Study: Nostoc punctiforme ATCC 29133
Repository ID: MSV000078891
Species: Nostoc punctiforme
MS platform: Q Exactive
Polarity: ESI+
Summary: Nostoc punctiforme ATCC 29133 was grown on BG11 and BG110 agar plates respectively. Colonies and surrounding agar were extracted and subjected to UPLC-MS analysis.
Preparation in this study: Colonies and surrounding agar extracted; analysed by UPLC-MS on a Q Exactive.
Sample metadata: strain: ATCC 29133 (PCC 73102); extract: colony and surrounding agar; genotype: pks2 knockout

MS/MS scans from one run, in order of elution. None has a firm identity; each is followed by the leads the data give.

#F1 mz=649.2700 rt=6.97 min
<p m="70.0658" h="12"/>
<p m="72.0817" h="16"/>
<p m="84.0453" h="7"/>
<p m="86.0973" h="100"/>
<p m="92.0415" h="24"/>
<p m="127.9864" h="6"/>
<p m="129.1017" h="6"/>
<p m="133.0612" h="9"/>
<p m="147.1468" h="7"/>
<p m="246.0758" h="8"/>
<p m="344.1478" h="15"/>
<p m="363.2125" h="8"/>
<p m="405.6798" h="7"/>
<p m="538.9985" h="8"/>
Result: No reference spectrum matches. No formula scored well. Low-mass fragments fit 86.0973 C5H12N+, 84.0453 C4H6NO+, 72.0817 C4H10N+, 70.0658 C4H8N+. Often a marker: 86.0973 (leucine or isoleucine immonium); isomers are possible.

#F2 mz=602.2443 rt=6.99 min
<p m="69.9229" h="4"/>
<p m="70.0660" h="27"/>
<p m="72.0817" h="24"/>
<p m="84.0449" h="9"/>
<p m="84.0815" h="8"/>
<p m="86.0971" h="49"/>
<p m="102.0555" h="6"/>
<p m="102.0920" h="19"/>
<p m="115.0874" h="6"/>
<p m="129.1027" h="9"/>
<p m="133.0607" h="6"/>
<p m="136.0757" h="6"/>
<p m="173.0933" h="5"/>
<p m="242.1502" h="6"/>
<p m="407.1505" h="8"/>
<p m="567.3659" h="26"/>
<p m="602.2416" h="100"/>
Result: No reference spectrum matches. No formula scored well. Low-mass fragments fit 115.0874 C5H11N2O+, 102.0555 C4H8NO2+, 86.0971 C5H12N+, 84.0815 C5H10N+, 84.0449 C4H6NO+, 72.0817 C4H10N+, 70.0660 C4H8N+. Often a marker: 86.0971 (leucine or isoleucine immonium), 84.0815 (lysine or pipecolate immonium), 84.0449 (glutamate or glutamine fragment); isomers are possible.

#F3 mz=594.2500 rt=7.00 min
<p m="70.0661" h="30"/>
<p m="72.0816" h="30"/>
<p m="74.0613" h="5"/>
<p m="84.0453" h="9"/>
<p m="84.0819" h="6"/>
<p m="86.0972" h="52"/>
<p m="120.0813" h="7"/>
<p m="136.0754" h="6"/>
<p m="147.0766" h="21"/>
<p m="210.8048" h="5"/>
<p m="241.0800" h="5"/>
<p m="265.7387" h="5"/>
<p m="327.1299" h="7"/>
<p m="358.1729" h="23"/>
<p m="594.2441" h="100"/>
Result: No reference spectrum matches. Ranked ion formulas (unconfirmed): C24H40N3O14+ (91% of fragment height). Low-mass fragments fit 147.0766 C5H11N2O3+, 120.0813 C8H10N+, 86.0972 C5H12N+, 84.0819 C5H10N+, 84.0453 C4H6NO+, 74.0613 C3H8NO+, 72.0816 C4H10N+, 70.0661 C4H8N+. Often a marker: 86.0972 (leucine or isoleucine immonium), 84.0453 (glutamate or glutamine fragment), 70.0661 (proline immonium); isomers are possible.

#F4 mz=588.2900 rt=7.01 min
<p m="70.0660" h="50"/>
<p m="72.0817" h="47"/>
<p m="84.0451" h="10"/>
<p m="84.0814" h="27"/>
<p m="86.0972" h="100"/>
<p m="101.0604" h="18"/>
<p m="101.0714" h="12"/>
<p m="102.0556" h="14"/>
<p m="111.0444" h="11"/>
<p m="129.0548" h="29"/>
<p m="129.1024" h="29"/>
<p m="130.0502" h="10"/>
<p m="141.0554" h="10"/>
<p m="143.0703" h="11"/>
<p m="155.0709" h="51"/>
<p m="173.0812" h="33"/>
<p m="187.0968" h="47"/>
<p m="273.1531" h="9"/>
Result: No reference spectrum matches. No formula scored well. Low-mass fragments fit 130.0502 C5H8NO3+, 102.0556 C4H8NO2+, 101.0714 C4H9N2O+, 86.0972 C5H12N+, 84.0814 C5H10N+, 84.0451 C4H6NO+, 72.0817 C4H10N+, 70.0660 C4H8N+. Often a marker: 86.0972 (leucine or isoleucine immonium), 84.0814 (lysine or pipecolate immonium), 70.0660 (proline immonium); isomers are possible.

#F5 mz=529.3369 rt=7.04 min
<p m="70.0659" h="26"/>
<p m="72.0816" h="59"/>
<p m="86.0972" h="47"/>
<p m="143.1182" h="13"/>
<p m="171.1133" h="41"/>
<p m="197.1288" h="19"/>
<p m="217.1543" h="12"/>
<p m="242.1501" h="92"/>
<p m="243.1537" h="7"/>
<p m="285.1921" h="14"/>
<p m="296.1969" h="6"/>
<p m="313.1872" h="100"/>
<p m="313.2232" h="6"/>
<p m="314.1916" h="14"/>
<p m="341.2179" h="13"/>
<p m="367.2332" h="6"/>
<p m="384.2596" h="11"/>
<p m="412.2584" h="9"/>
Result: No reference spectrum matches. No formula scored well. Low-mass fragments fit 86.0972 C5H12N+, 72.0816 C4H10N+, 70.0659 C4H8N+. Often a marker: 86.0972 (leucine or isoleucine immonium), 70.0659 (proline immonium); isomers are possible.

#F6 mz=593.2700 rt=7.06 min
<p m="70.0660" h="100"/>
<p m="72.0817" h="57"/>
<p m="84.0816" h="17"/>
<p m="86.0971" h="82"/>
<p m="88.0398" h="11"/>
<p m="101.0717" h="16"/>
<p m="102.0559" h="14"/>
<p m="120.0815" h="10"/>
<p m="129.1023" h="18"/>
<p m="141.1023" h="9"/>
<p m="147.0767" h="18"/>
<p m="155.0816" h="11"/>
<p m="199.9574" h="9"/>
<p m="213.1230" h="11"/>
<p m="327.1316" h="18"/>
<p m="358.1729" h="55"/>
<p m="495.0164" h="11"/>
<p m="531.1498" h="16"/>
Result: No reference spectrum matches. No formula scored well. Low-mass fragments fit 147.0767 C5H11N2O3+, 120.0815 C8H10N+, 102.0559 C4H8NO2+, 101.0717 C4H9N2O+, 88.0398 C3H6NO2+, 86.0971 C5H12N+, 84.0816 C5H10N+, 72.0817 C4H10N+, 70.0660 C4H8N+. Often a marker: 86.0971 (leucine or isoleucine immonium), 84.0816 (lysine or pipecolate immonium), 70.0660 (proline immonium); isomers are possible.

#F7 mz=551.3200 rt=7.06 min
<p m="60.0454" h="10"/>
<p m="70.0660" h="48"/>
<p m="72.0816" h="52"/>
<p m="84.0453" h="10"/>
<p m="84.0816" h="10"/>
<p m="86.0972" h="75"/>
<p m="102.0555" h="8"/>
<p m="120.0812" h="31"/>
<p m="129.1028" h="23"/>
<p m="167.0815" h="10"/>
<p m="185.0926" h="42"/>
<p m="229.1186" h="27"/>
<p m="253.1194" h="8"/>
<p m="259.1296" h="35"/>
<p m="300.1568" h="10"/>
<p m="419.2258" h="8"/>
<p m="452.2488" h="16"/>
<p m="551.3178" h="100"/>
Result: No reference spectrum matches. No formula scored well. Low-mass fragments fit 120.0812 C8H10N+, 102.0555 C4H8NO2+, 86.0972 C5H12N+, 84.0816 C5H10N+, 84.0453 C4H6NO+, 72.0816 C4H10N+, 70.0660 C4H8N+, 60.0454 C2H6NO+. Often a marker: 120.0812 (phenylalanine immonium), 86.0972 (leucine or isoleucine immonium), 70.0660 (proline immonium); isomers are possible.

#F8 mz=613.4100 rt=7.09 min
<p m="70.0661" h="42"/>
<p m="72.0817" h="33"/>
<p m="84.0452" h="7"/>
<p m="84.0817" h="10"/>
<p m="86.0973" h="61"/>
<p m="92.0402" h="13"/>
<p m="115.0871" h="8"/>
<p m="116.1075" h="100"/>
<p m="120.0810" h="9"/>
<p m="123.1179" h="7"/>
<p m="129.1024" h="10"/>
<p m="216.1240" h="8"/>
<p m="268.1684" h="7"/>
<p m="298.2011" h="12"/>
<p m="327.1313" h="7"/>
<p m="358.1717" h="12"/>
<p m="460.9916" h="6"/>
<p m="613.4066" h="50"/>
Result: Ion formula probably C32H57N2O9+. This scan alone may not settle the call. Estimated probability 0.64.
Annotated peaks: 613.4066 C32H57N2O9+ (precursor) | 298.2011 C16H28NO4+ | 216.1240 C10H18NO4+ | 129.1024 C6H13N2O+ | 123.1179 C9H15+ | 120.0810 C8H10N+ | 116.1075 C6H14NO+ | 115.0871 C5H11N2O+ | 86.0973 C5H12N+ | 84.0817 C5H10N+ | 84.0452 C4H6NO+ | 72.0817 C4H10N+ | 70.0661 C4H8N+

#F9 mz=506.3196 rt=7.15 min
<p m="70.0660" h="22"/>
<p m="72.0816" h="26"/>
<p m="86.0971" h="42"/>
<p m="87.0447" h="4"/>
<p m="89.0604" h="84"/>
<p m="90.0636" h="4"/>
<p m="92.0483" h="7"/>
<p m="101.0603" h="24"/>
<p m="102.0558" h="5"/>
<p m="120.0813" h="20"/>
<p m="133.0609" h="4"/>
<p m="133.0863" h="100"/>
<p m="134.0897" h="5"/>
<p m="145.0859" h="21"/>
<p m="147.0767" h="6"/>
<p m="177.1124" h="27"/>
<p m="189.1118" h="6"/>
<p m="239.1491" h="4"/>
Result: Ion formula probably C21H48NO12+. Estimated probability 0.68.
Annotated peaks: 189.1118 C9H17O4+ | 177.1124 C8H17O4+ | 145.0859 C7H13O3+ | 133.0863 C6H13O3+ | 101.0603 C5H9O2+ | 89.0604 C4H9O2+

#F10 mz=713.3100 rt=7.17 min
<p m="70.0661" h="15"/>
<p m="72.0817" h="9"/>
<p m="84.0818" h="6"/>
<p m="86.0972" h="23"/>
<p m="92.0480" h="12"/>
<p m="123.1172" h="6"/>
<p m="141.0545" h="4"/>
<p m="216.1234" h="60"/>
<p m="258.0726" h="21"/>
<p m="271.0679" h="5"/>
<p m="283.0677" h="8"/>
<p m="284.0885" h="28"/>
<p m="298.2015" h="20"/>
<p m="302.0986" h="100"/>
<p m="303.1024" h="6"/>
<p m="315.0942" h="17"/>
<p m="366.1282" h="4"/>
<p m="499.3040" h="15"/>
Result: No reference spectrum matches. No formula scored well. Low-mass fragments fit 123.1172 C9H15+, 86.0972 C5H12N+, 84.0818 C5H10N+, 72.0817 C4H10N+, 70.0661 C4H8N+. Often a marker: 86.0972 (leucine or isoleucine immonium); isomers are possible.

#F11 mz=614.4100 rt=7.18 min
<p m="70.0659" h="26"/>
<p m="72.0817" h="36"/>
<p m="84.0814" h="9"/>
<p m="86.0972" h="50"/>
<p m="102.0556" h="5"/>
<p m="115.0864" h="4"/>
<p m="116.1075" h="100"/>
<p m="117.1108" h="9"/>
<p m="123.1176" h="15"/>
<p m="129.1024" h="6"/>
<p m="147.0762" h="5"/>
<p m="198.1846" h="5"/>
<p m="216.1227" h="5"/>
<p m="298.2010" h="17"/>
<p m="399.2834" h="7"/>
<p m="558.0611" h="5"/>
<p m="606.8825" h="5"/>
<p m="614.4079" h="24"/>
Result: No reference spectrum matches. No formula scored well. Low-mass fragments fit 147.0762 C5H11N2O3+, 123.1176 C9H15+, 86.0972 C5H12N+, 84.0814 C5H10N+, 72.0817 C4H10N+, 70.0659 C4H8N+. Often a marker: 86.0972 (leucine or isoleucine immonium), 70.0659 (proline immonium); isomers are possible.

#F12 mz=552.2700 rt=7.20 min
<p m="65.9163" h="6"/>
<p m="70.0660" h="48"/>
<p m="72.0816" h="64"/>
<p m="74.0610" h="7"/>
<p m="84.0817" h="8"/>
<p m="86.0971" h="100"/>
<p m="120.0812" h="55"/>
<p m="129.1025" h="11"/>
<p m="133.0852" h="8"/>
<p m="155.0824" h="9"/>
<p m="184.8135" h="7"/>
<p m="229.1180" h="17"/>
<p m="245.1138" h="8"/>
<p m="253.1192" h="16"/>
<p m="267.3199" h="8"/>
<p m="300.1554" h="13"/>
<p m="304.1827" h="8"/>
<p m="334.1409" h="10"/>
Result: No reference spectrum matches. No formula scored well. Low-mass fragments fit 120.0812 C8H10N+, 86.0971 C5H12N+, 84.0817 C5H10N+, 74.0610 C3H8NO+, 72.0816 C4H10N+, 70.0660 C4H8N+. Often a marker: 120.0812 (phenylalanine immonium), 86.0971 (leucine or isoleucine immonium), 70.0660 (proline immonium); isomers are possible.

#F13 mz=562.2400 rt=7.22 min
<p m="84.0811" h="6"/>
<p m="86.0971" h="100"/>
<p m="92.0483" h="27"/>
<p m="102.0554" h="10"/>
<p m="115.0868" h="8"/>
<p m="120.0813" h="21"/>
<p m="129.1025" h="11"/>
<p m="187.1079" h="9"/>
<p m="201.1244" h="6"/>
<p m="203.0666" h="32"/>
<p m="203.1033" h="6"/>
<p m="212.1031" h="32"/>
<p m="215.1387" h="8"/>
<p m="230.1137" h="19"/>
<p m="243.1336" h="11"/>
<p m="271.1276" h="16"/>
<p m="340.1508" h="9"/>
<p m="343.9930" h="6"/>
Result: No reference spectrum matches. No formula scored well. Low-mass fragments fit 120.0813 C8H10N+, 115.0868 C5H11N2O+, 102.0554 C4H8NO2+, 86.0971 C5H12N+, 84.0811 C5H10N+. Often a marker: 120.0813 (phenylalanine immonium), 86.0971 (leucine or isoleucine immonium); isomers are possible.

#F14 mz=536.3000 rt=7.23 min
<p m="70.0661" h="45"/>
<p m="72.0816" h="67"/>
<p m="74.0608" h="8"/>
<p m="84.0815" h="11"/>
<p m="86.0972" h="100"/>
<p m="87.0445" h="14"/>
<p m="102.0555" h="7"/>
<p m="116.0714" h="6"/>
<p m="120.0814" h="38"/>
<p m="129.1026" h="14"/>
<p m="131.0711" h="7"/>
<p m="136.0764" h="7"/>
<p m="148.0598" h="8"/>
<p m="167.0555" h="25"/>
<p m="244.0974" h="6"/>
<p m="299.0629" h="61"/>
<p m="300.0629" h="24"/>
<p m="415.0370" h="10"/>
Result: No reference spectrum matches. No formula scored well. Low-mass fragments fit 120.0814 C8H10N+, 116.0714 C5H10NO2+, 102.0555 C4H8NO2+, 87.0445 C4H7O2+, 86.0972 C5H12N+, 84.0815 C5H10N+, 74.0608 C3H8NO+, 72.0816 C4H10N+, 70.0661 C4H8N+. Often a marker: 120.0814 (phenylalanine immonium), 86.0972 (leucine or isoleucine immonium), 70.0661 (proline immonium); isomers are possible.

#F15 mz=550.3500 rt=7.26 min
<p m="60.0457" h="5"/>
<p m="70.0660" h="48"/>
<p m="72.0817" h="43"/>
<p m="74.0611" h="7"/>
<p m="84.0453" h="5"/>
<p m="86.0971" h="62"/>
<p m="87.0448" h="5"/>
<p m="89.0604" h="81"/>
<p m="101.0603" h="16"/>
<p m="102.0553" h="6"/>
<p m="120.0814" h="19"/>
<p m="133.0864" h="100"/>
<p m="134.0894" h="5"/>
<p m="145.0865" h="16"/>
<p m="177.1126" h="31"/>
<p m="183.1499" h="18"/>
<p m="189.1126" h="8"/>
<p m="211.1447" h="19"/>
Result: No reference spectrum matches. Ranked ion formulas (unconfirmed): C29H48N3O7+ (95% of fragment height). Low-mass fragments fit 120.0814 C8H10N+, 102.0553 C4H8NO2+, 89.0604 C4H9O2+, 86.0971 C5H12N+, 74.0611 C3H8NO+, 72.0817 C4H10N+, 70.0660 C4H8N+. Often a marker: 120.0814 (phenylalanine immonium), 89.0604 (polyethylene glycol unit), 86.0971 (leucine or isoleucine immonium); isomers are possible.

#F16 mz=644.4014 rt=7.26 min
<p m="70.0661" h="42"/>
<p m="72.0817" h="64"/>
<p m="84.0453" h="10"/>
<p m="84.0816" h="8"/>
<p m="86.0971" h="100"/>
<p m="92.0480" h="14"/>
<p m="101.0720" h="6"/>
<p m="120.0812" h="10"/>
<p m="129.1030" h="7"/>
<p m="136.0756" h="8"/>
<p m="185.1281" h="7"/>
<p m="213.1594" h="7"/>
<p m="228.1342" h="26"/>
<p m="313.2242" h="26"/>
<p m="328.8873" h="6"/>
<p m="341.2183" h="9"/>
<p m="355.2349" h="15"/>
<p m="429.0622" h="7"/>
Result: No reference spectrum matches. No formula scored well. Low-mass fragments fit 120.0812 C8H10N+, 101.0720 C4H9N2O+, 86.0971 C5H12N+, 84.0816 C5H10N+, 84.0453 C4H6NO+, 72.0817 C4H10N+, 70.0661 C4H8N+. Often a marker: 86.0971 (leucine or isoleucine immonium), 70.0661 (proline immonium); isomers are possible.

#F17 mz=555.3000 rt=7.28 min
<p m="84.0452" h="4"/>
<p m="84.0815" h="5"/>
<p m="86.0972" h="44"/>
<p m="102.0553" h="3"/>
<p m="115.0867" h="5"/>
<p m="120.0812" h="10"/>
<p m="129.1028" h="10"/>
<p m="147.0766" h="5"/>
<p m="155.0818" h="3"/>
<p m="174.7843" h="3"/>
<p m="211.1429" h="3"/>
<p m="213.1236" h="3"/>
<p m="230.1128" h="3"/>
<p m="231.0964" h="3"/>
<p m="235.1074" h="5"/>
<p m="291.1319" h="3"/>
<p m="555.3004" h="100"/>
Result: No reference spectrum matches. No formula scored well. Low-mass fragments fit 147.0766 C5H11N2O3+, 120.0812 C8H10N+, 115.0867 C5H11N2O+, 102.0553 C4H8NO2+, 86.0972 C5H12N+, 84.0815 C5H10N+, 84.0452 C4H6NO+. Often a marker: 120.0812 (phenylalanine immonium), 86.0972 (leucine or isoleucine immonium); isomers are possible.

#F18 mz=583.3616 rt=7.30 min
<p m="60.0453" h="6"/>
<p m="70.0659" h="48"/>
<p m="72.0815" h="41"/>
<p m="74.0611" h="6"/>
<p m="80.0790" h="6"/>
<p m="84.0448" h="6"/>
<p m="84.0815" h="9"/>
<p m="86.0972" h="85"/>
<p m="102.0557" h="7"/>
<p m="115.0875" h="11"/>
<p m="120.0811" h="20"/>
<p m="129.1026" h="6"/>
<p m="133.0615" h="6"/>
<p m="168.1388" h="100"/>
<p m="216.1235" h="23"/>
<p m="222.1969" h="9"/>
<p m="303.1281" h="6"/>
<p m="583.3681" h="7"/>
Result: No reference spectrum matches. No formula scored well. Low-mass fragments fit 120.0811 C8H10N+, 115.0875 C5H11N2O+, 102.0557 C4H8NO2+, 86.0972 C5H12N+, 84.0815 C5H10N+, 84.0448 C4H6NO+, 74.0611 C3H8NO+, 72.0815 C4H10N+, 70.0659 C4H8N+, 60.0453 C2H6NO+. Often a marker: 120.0811 (phenylalanine immonium), 86.0972 (leucine or isoleucine immonium), 70.0659 (proline immonium); isomers are possible.

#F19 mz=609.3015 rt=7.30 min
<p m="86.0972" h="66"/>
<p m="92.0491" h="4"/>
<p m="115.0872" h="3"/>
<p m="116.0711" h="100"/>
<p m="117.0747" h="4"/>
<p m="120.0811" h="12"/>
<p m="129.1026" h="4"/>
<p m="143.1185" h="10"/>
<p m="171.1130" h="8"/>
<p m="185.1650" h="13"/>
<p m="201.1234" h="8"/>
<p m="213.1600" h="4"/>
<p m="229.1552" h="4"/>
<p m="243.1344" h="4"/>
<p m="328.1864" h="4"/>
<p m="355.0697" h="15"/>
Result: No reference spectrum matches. No formula scored well. Low-mass fragments fit 120.0811 C8H10N+, 116.0711 C5H10NO2+, 86.0972 C5H12N+. Often a marker: 86.0972 (leucine or isoleucine immonium); isomers are possible.

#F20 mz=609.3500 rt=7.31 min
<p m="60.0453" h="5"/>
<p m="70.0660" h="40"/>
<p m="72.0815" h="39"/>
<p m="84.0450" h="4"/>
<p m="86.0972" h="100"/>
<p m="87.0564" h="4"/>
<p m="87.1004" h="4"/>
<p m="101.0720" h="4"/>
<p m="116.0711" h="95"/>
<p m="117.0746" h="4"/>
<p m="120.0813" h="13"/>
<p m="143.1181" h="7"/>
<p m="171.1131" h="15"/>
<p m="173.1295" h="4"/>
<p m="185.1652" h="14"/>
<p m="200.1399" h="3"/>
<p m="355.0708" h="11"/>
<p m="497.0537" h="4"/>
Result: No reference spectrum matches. No formula scored well. Low-mass fragments fit 120.0813 C8H10N+, 116.0711 C5H10NO2+, 86.0972 C5H12N+, 72.0815 C4H10N+, 70.0660 C4H8N+, 60.0453 C2H6NO+. Often a marker: 86.0972 (leucine or isoleucine immonium), 70.0660 (proline immonium); isomers are possible.

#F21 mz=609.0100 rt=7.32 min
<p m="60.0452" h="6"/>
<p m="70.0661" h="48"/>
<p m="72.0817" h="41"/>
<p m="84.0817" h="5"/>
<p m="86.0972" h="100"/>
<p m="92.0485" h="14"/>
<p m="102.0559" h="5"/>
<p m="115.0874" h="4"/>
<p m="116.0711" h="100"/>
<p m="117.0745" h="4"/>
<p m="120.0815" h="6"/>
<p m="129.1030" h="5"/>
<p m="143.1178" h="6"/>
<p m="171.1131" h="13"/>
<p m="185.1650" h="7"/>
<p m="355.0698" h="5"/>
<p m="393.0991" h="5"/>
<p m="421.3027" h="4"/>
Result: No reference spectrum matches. No formula scored well. Low-mass fragments fit 120.0815 C8H10N+, 116.0711 C5H10NO2+, 102.0559 C4H8NO2+, 86.0972 C5H12N+, 84.0817 C5H10N+, 72.0817 C4H10N+, 70.0661 C4H8N+, 60.0452 C2H6NO+. Often a marker: 86.0972 (leucine or isoleucine immonium), 70.0661 (proline immonium); isomers are possible.

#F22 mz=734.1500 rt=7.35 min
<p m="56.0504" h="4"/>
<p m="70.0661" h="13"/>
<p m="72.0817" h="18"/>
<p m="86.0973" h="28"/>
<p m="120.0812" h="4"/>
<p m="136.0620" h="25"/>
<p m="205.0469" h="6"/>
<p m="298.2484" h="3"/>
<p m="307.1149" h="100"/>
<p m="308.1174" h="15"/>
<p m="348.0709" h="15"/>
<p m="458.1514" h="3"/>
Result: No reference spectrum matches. No formula scored well. Low-mass fragments fit 86.0973 C5H12N+, 72.0817 C4H10N+, 70.0661 C4H8N+. Often a marker: 86.0973 (leucine or isoleucine immonium); isomers are possible.

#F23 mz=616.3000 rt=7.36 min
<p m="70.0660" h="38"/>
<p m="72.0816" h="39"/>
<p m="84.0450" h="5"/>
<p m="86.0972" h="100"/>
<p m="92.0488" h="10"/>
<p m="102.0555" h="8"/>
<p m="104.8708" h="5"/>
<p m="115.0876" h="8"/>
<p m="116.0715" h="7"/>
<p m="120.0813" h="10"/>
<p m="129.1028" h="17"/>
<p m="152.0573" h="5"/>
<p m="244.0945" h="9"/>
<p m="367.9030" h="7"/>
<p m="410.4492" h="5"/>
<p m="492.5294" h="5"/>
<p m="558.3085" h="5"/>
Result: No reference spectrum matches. No formula scored well. Low-mass fragments fit 120.0813 C8H10N+, 116.0715 C5H10NO2+, 115.0876 C5H11N2O+, 102.0555 C4H8NO2+, 86.0972 C5H12N+, 84.0450 C4H6NO+, 72.0816 C4H10N+, 70.0660 C4H8N+. Often a marker: 86.0972 (leucine or isoleucine immonium), 70.0660 (proline immonium); isomers are possible.

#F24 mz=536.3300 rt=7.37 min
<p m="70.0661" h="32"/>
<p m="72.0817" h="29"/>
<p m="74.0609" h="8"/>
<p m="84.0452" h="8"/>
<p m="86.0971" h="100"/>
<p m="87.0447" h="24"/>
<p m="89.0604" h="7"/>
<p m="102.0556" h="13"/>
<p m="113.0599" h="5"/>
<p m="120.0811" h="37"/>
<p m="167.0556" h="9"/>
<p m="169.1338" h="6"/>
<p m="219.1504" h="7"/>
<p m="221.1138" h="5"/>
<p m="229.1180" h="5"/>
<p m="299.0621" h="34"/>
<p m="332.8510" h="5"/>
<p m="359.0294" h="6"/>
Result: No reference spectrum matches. No formula scored well. Low-mass fragments fit 120.0811 C8H10N+, 102.0556 C4H8NO2+, 89.0604 C4H9O2+, 87.0447 C4H7O2+, 86.0971 C5H12N+, 84.0452 C4H6NO+, 74.0609 C3H8NO+, 72.0817 C4H10N+, 70.0661 C4H8N+. Often a marker: 120.0811 (phenylalanine immonium), 86.0971 (leucine or isoleucine immonium), 70.0661 (proline immonium); isomers are possible.

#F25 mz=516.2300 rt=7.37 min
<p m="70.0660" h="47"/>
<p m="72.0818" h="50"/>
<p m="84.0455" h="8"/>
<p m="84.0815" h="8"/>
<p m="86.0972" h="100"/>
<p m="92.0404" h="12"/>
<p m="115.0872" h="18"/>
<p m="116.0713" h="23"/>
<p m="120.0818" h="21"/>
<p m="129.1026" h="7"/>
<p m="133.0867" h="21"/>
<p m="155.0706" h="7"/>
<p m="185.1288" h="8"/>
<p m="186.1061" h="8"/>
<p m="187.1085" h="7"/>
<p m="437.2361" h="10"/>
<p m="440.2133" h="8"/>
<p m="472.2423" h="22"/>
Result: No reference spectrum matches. No formula scored well. Losses from the precursor: CO2 to 472.2423. Low-mass fragments fit 120.0818 C8H10N+, 116.0713 C5H10NO2+, 115.0872 C5H11N2O+, 86.0972 C5H12N+, 84.0815 C5H10N+, 84.0455 C4H6NO+, 72.0818 C4H10N+, 70.0660 C4H8N+. Often a marker: 120.0818 (phenylalanine immonium), 86.0972 (leucine or isoleucine immonium), 70.0660 (proline immonium); isomers are possible.
